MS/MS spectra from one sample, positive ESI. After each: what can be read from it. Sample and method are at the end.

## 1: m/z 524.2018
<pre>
166.0865/100 (C9H12NO2+)
138.0913/39 (C8H12NO+)
339.0979/38 (C18H15N2O5+ (loss of C9H15NO3))
464.1835/37
359.1223/34
110.0965/26 (C7H12N+)
283.1079/25 (C16H15N2O3+)
492.1754/24 (C26H26N3O7+ (loss of CH4O))
327.0970/23 (C17H15N2O5+ (loss of C10H15NO3))
371.1242/23 (C19H19N2O6+ (loss of C8H11NO2))
</pre>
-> Likely formula C27H29N3O8 ([M+H]+, ion C27H30N3O8+). Confidence 0.82. Retention time: 186 s.

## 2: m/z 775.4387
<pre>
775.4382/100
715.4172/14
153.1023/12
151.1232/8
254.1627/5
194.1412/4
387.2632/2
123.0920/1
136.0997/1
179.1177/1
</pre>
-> Precursor loses C2H4O2 to 715.4172. Low-mass fragments fit 153.1023 C8H13N2O+, 151.1232 C9H15N2+, 123.0920 C7H11N2+. Retention time: 187 s.

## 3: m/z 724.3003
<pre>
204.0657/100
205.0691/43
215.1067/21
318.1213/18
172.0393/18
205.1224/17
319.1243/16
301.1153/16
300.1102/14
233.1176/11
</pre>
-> Candidate ion formulas, none certain: C42H43N3NaO7+, score 0.09. Retention time: 188 s.

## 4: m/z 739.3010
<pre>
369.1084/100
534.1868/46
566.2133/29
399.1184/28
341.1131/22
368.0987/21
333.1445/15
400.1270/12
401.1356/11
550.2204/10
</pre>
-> Candidate ion formulas, none certain: C37H47N4O10S+, score 0.09. Retention time: 188 s.

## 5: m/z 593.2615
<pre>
207.0653/100 (C11H11O4+)
175.0390/47 (C10H7O3+)
215.1069/18 (C14H15O2+)
173.0963/17 (C12H13O+)
216.1101/16
174.0996/15
234.1203/12
233.1173/12 (C14H17O3+)
119.0492/10 (C8H7O+)
187.1117/9 (C13H15O+)
</pre>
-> Tentative composition C30H41O12+. A better scan would help confirm this. Confidence 0.76. Retention time: 188 s.

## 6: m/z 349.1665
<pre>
145.1013/100 (C11H13+)
259.1075/83
185.1327/77 (C14H17+ (loss of C5H8O6))
319.1295/65
301.1185/65
245.1542/53 (C16H21O2+ (loss of C3H4O4))
157.1016/46 (C12H13+ (loss of C7H12O6))
143.0855/37 (C11H11+)
271.1080/24
105.0701/23 (C8H9+)
</pre>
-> Tentative composition C19H25O6+. Confidence 0.51. Retention time: 189 s.

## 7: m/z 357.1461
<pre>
204.0658/100 (C11H10NO3+ (loss of C8H11NO2))
172.0394/37 (C10H6NO2+ (loss of C9H15NO3))
136.0758/13 (C8H10NO+)
357.1427/8 (C19H21N2O5+ (precursor))
325.1183/8 (C18H17N2O4+ (loss of CH4O))
146.0600/4 (C9H8NO+)
343.1285/4 (C18H19N2O5+ (loss of CH2))
162.0550/4 (C9H8NO2+ (loss of C10H13NO3))
297.1240/4 (C17H17N2O3+ (loss of C2H4O2))
</pre>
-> Likely formula C19H20N2O5 ([M+H]+, ion C19H21N2O5+). Confidence 0.74. Retention time: 190 s.

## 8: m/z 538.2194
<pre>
166.0864/100 (C9H12NO2+)
138.0914/45 (C8H12NO+)
506.1927/35 (C27H28N3O7+ (loss of CH4O))
341.1136/29 (C18H17N2O5+ (loss of C10H15NO3))
353.1133/27 (C19H17N2O5+ (loss of C9H15NO3))
325.1182/24 (C18H17N2O4+)
172.0395/18 (C10H6NO2+)
110.0965/17 (C7H12N+)
293.0917/14 (C17H13N2O3+)
488.1820/13 (C27H26N3O6+ (loss of CH6O2))
</pre>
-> Likely formula C28H31N3O8 ([M+H]+, ion C28H32N3O8+). Confidence 0.82. Retention time: 190 s.

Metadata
Organism: Cucumis melo
Acquired on: Q Exactive
Material: leaf 5
Treatment: Bacillus FZB42
Title: bacterized plants
